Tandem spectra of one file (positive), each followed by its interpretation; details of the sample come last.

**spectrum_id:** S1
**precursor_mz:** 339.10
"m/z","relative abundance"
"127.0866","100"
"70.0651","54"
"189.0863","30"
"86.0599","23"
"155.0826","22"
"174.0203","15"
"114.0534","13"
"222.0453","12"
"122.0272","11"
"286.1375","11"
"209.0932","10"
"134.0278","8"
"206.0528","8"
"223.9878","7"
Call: By mass alone: 127.0866 C6H11N2O+, 86.0599 C4H8NO+, 70.0651 C4H8N+. No formula scored well. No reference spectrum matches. RT = 91 s CE 15.

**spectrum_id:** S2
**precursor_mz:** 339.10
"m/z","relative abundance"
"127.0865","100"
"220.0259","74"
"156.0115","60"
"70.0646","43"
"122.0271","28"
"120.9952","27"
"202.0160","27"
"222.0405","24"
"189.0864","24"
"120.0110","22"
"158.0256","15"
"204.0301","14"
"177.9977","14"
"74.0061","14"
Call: By mass alone: 127.0865 C6H11N2O+, 70.0646 C4H8N+. No formula scored well. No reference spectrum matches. RT = 93 s CE 15.

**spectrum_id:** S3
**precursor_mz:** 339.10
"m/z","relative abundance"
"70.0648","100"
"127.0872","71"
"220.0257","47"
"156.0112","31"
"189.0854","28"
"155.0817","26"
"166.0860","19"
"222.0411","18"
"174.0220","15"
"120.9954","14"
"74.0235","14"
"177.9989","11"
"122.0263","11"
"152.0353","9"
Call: By mass alone: 127.0872 C6H11N2O+, 74.0235 C2H4NO2+, 70.0648 C4H8N+. No formula scored well. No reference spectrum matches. RT = 95 s CE 15.

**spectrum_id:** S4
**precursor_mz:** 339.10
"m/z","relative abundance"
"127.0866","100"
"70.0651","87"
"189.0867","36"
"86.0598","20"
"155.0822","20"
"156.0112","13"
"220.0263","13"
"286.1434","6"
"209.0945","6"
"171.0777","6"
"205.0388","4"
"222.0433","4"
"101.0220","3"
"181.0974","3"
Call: By mass alone: 127.0866 C6H11N2O+, 86.0598 C4H8NO+, 70.0651 C4H8N+. No formula scored well. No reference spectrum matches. RT = 97 s CE 15.

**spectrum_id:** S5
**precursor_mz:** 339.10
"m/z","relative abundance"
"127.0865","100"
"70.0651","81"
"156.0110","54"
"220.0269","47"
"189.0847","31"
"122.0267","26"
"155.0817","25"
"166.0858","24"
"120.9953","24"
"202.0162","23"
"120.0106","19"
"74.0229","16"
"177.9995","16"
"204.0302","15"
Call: By mass alone: 127.0865 C6H11N2O+, 74.0229 C2H4NO2+, 70.0651 C4H8N+. No formula scored well. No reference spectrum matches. RT = 99 s CE 15.

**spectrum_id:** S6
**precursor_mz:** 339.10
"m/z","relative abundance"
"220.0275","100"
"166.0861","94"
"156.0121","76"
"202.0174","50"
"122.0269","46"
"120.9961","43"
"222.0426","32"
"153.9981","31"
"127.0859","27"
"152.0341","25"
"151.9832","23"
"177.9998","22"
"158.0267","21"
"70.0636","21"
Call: No formula scored well. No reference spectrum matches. RT = 101 s CE 15.

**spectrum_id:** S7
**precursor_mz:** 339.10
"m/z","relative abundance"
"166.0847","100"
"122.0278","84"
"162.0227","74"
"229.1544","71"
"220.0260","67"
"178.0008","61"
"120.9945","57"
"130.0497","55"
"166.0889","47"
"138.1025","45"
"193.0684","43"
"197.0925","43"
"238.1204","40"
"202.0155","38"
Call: By mass alone: 130.0497 C5H8NO3+. No formula scored well. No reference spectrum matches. RT = 103 s CE 15.

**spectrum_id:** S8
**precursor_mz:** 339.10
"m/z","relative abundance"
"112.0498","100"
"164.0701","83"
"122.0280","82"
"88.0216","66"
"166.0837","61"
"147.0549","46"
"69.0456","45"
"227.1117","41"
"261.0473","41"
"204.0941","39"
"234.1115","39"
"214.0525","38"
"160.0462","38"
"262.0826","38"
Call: By mass alone: 112.0498 C4H6N3O+. No formula scored well. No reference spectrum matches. RT = 105 s CE 15.

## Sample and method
Instrument: Waters SYNAPT G2-S
